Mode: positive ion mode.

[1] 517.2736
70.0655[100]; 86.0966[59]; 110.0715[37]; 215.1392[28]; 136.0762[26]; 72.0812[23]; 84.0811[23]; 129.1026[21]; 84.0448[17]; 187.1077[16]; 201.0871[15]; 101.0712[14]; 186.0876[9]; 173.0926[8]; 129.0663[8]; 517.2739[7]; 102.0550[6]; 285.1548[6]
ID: By mass alone: 173.0926 C7H13N2O3+, 136.0762 C8H10NO+, 129.1026 C6H13N2O+, 129.0663 C5H9N2O2+, 110.0715 C5H8N3+, 102.0550 C4H8NO2+, 101.0712 C4H9N2O+, 86.0966 C5H12N+, 84.0811 C5H10N+, 84.0448 C4H6NO+, 72.0812 C4H10N+, 70.0655 C4H8N+. Possible markers: 136.0762 (tyrosine immonium), 110.0715 (histidine immonium), 86.0966 (leucine or isoleucine immonium). No formula scored well. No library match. RT 1.2 min.

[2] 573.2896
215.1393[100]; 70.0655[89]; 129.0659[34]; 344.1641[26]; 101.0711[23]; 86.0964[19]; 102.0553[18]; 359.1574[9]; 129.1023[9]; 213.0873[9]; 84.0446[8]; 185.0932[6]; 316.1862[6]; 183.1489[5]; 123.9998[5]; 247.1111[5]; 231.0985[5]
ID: By mass alone: 129.1023 C6H13N2O+, 129.0659 C5H9N2O2+, 102.0553 C4H8NO2+, 101.0711 C4H9N2O+, 86.0964 C5H12N+, 84.0446 C4H6NO+, 70.0655 C4H8N+. Possible markers: 86.0964 (leucine or isoleucine immonium), 70.0655 (proline immonium). No formula scored well. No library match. RT 1.3 min.

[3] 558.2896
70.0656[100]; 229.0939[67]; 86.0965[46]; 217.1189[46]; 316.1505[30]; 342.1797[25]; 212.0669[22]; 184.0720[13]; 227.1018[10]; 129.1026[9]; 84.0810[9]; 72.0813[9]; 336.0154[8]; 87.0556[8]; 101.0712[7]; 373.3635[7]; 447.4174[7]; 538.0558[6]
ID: By mass alone: 129.1026 C6H13N2O+, 101.0712 C4H9N2O+, 87.0556 C3H7N2O+, 86.0965 C5H12N+, 84.0810 C5H10N+, 72.0813 C4H10N+, 70.0656 C4H8N+. Possible markers: 70.0656 (proline immonium). No formula scored well. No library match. RT 1.6 min.

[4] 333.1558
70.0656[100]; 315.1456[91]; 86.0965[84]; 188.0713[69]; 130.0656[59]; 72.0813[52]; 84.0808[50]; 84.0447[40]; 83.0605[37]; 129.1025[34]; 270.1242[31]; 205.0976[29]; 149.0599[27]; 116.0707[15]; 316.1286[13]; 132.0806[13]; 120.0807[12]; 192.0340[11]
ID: Tentatively Glutaminyl-tryptophan, NC(=O)CCC(N)C(=O)NC(Cc1c[nH]c2ccccc12)C(=O)O or a related isomer (C16H20N4O4, [M+H]+). Class: Carboxylic acids and derivatives. Confidence 0.57. RT 1.6 min.
Candidates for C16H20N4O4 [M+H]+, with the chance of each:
Glutaminyl-tryptophan, NC(=O)CCC(N)C(=O)NC(Cc1c[nH]c2ccccc12)C(=O)O 0.57
NC(=O)C(N)CCC(=O)NC(Cc1c[nH]c2ccccc12)C(=O)O 0.04
none of these 0.39
Peak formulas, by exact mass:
70.0656 C4H8N+
72.0813 C4H10N+
83.0605 C4H7N2+
84.0447 C4H6NO+
84.0808 C5H10N+
86.0965 C5H12N+
116.0707 C5H10NO2+
120.0807 C8H10N+
129.1025 C6H13N2O+
130.0656 C9H8N+
132.0806 C9H10N+
149.0599 C9H9O2+
188.0713 C11H10NO2+
205.0976 C11H13N2O2+
270.1242 C15H16N3O2+ loss of CH5NO2
315.1456 C16H19N4O3+ loss of H2O
316.1286 C16H18N3O4+ loss of NH3

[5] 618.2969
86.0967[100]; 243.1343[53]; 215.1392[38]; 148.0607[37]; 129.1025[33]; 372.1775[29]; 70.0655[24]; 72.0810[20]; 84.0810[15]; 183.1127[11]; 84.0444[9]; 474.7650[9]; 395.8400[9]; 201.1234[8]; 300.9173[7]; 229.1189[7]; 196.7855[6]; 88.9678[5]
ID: By mass alone: 148.0607 C5H10NO4+, 129.1025 C6H13N2O+, 86.0967 C5H12N+, 84.0810 C5H10N+, 84.0444 C4H6NO+, 72.0810 C4H10N+, 70.0655 C4H8N+. Possible markers: 86.0967 (leucine or isoleucine immonium), 70.0655 (proline immonium). Tentative formulas, best first: C38H40N3O5+ (score 0.11, explains 76%). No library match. RT 1.6 min.

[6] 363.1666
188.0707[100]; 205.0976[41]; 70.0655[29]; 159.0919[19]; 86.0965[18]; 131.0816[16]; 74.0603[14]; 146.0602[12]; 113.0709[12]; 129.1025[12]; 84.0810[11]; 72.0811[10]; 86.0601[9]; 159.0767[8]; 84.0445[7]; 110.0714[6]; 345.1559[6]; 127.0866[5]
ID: Tentatively CC(O)C(N)C(=O)NCC(=O)NC(Cc1c[nH]c2ccccc12)C(=O)O or a related isomer (C17H22N4O5, [M+H]+). Confidence 0.51. RT 1.8 min.
Peak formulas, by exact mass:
70.0655 C4H8N+
72.0811 C4H10N+
74.0603 C3H8NO+
84.0445 C4H6NO+
84.0810 C5H10N+
86.0601 C4H8NO+
86.0965 C5H12N+
110.0714 C5H8N3+
113.0709 C5H9N2O+
127.0866 C6H11N2O+
129.1025 C6H13N2O+
131.0816 C5H11N2O2+
146.0602 C9H8NO+
159.0767 C6H11N2O3+
159.0919 C10H11N2+
188.0707 C11H10NO2+
205.0976 C11H13N2O2+
345.1559 C17H21N4O4+ loss of H2O

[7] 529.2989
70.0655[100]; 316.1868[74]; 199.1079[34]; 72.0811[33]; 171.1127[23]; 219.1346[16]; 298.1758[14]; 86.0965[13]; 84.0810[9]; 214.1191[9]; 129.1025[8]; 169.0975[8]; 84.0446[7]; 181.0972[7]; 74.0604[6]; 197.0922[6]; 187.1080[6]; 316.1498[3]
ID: Best ion formula, uncertain: C23H41N6O8+. Confidence 0.72. RT 1.9 min.
Peak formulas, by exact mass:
70.0655 C4H8N+
72.0811 C4H10N+
74.0604 C3H8NO+
84.0446 C4H6NO+
84.0810 C5H10N+
86.0965 C5H12N+
129.1025 C6H13N2O+
169.0975 C8H13N2O2+
171.1127 C8H15N2O2+
181.0972 C9H13N2O2+
187.1080 C8H15N2O3+
197.0922 C9H13N2O3+
199.1079 C9H15N2O3+
214.1191 C9H16N3O3+
298.1758 C14H24N3O4+
316.1868 C14H26N3O5+

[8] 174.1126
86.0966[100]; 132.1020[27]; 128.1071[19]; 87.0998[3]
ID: Tentatively N-acetyl-l-leucine, CC(=O)NC(CC(C)C)C(=O)O or a related isomer (C8H15NO3, [M+H]+). Class: Carboxylic acids and derivatives. Confidence 0.63. RT 2.4 min.
Candidates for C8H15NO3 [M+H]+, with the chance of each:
N-acetyl-l-leucine, CC(=O)NC(CC(C)C)C(=O)O 0.63
N-Acetyl-allo-isoleucine, CCC(C)C(NC(C)=O)C(=O)O 0.06
N-acetyl-d-norleucine, CCCCC(NC(C)=O)C(=O)O 0.06
none of these 0.25
Peak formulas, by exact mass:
86.0966 C5H12N+ loss of C3H4O3
128.1071 C7H14NO+ loss of CH2O2
132.1020 C6H14NO2+ loss of C2H2O

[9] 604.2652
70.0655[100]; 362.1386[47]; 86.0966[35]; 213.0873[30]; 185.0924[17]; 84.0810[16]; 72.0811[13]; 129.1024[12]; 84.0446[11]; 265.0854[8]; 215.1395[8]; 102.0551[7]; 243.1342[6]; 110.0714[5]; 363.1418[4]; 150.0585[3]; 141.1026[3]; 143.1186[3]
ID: Ion C25H42N5O10S+, likely [M+H]+ of C25H41N5O10S; structure open. Confidence 0.80. RT 2.5 min.
Peak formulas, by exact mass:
70.0655 C4H8N+
72.0811 C4H10N+
84.0446 C4H6NO+
84.0810 C5H10N+
86.0966 C5H12N+
102.0551 C4H8NO2+
110.0714 C5H8N3+
129.1024 C6H13N2O+
185.0924 C8H13N2O3+
213.0873 C9H13N2O4+
215.1395 C10H19N2O3+
243.1342 C11H19N2O4+

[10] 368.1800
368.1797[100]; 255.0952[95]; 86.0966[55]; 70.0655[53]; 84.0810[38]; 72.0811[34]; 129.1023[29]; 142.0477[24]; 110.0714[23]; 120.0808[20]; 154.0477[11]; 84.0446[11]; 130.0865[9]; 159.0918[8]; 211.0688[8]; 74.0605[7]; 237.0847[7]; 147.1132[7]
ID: Ion C15H27N3NaO6+, likely [M+Na]+ of C15H27N3O6; structure open. This ion alone may not settle the call. Confidence 0.80. RT 2.5 min.
Peak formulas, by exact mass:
70.0655 C4H8N+
72.0811 C4H10N+
74.0605 C3H8NO+
84.0446 C4H6NO+
84.0810 C5H10N+
86.0966 C5H12N+
110.0714 C5H8N3+
120.0808 C8H10N+
129.1023 C6H13N2O+
130.0865 C6H12NO2+
142.0477 C4H9NNaO3+
147.1132 C6H15N2O2+
154.0477 C5H9NNaO3+
159.0918 C10H11N2+
211.0688 C7H12N2NaO4+
237.0847 C9H14N2NaO4+
255.0952 C9H16N2NaO5+
368.1797 C15H27N3NaO6+ (precursor)

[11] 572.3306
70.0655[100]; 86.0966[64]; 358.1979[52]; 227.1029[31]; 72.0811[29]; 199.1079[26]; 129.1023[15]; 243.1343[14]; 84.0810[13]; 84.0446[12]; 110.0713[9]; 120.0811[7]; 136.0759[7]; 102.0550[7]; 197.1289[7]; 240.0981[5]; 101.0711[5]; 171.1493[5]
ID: By mass alone: 171.1493 C9H19N2O+, 136.0759 C8H10NO+, 129.1023 C6H13N2O+, 120.0811 C8H10N+, 110.0713 C5H8N3+, 102.0550 C4H8NO2+, 101.0711 C4H9N2O+, 86.0966 C5H12N+, 84.0810 C5H10N+, 84.0446 C4H6NO+, 72.0811 C4H10N+, 70.0655 C4H8N+. Possible markers: 86.0966 (leucine or isoleucine immonium), 70.0655 (proline immonium). Tentative formulas, best first: C26H46N5O9+ (score 0.09, explains 100%). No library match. RT 2.9 min.

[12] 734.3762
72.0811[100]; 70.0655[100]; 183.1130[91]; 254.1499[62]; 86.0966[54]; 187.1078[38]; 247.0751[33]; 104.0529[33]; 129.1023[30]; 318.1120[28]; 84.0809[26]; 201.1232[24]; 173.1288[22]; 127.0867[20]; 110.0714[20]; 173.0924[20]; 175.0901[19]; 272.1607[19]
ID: By mass alone: 173.1288 C8H17N2O2+, 173.0924 C7H13N2O3+, 129.1023 C6H13N2O+, 127.0867 C6H11N2O+, 110.0714 C5H8N3+, 86.0966 C5H12N+, 84.0809 C5H10N+, 72.0811 C4H10N+, 70.0655 C4H8N+. Possible markers: 110.0714 (histidine immonium), 86.0966 (leucine or isoleucine immonium), 84.0809 (lysine or pipecolate immonium). No formula scored well. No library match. RT 3.0 min.

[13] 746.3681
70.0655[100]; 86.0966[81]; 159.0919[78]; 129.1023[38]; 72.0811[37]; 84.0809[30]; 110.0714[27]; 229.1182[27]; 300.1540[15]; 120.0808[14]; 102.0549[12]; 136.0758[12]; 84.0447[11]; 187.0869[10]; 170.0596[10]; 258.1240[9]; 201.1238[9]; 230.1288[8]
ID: By mass alone: 159.0919 C10H11N2+, 136.0758 C8H10NO+, 129.1023 C6H13N2O+, 120.0808 C8H10N+, 110.0714 C5H8N3+, 102.0549 C4H8NO2+, 86.0966 C5H12N+, 84.0809 C5H10N+, 84.0447 C4H6NO+, 72.0811 C4H10N+, 70.0655 C4H8N+. Possible markers: 159.0919 (tryptophan immonium), 110.0714 (histidine immonium), 86.0966 (leucine or isoleucine immonium). No formula scored well. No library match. RT 3.5 min.

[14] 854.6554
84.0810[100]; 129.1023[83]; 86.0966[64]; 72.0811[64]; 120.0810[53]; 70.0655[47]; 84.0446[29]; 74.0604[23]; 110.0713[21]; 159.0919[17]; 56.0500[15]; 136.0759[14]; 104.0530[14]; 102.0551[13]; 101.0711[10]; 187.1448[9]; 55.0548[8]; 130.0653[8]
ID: By mass alone: 159.0919 C10H11N2+, 136.0759 C8H10NO+, 130.0653 C9H8N+, 129.1023 C6H13N2O+, 120.0810 C8H10N+, 110.0713 C5H8N3+, 102.0551 C4H8NO2+, 101.0711 C4H9N2O+, 86.0966 C5H12N+, 84.0810 C5H10N+, 84.0446 C4H6NO+, 74.0604 C3H8NO+, 72.0811 C4H10N+, 70.0655 C4H8N+, 56.0500 C3H6N+, 55.0548 C4H7+. Possible markers: 159.0919 (tryptophan immonium), 120.0810 (phenylalanine immonium), 110.0713 (histidine immonium). No formula scored well. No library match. RT 3.7 min.

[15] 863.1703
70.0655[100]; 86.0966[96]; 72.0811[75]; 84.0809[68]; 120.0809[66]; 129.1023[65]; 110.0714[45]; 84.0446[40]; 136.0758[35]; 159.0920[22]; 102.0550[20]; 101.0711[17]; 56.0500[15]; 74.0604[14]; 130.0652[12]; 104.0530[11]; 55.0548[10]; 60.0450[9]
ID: By mass alone: 159.0920 C10H11N2+, 136.0758 C8H10NO+, 130.0652 C9H8N+, 129.1023 C6H13N2O+, 120.0809 C8H10N+, 110.0714 C5H8N3+, 102.0550 C4H8NO2+, 101.0711 C4H9N2O+, 86.0966 C5H12N+, 84.0809 C5H10N+, 84.0446 C4H6NO+, 74.0604 C3H8NO+, 72.0811 C4H10N+, 70.0655 C4H8N+, 60.0450 C2H6NO+, 56.0500 C3H6N+, 55.0548 C4H7+. Possible markers: 159.0920 (tryptophan immonium), 136.0758 (tyrosine immonium), 120.0809 (phenylalanine immonium). No formula scored well. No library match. RT 3.9 min.
